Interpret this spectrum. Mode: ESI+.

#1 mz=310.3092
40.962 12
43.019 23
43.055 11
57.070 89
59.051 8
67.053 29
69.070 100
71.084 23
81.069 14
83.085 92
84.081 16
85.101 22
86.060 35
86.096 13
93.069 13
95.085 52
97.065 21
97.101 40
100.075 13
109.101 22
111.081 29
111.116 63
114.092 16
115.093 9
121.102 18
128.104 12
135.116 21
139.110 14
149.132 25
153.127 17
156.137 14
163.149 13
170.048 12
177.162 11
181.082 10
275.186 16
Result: A weak lead: FA 20:1 amide, C20H39NO, [M+H]+. Estimated probability 0.58. RT = 7858 s.
Annotated peaks: 163.149 = C12H19+ | 156.137 = C9H18NO+ | 153.127 = C10H17O+ | 149.132 = C11H17+ | 135.116 = C10H15+ | 114.092 = C6H12NO+ | 111.116 = C8H15+ | 111.081 = C7H11O+ | 109.101 = C8H13+ | 100.075 = C5H10NO+ | 97.101 = C7H13+ | 97.065 = C6H9O+ | 95.085 = C7H11+ | 93.069 = C7H9+ | 86.096 = C5H12N+ | 86.060 = C4H8NO+ | 85.101 = C6H13+ | 84.081 = C5H10N+ | 83.085 = C6H11+ | 81.069 = C6H9+ | 71.084 = C5H11+ | 69.070 = C5H9+ | 67.053 = C5H7+ | 57.070 = C4H9+ | 43.055 = C3H7+ | 43.019 = C2H3O+

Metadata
Organism: Homo sapiens
Instrument: 6545 Q-TOF LC/MS
Dataset: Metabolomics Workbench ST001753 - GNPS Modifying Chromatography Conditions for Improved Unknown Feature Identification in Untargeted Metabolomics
Keywords: GNPS
Repository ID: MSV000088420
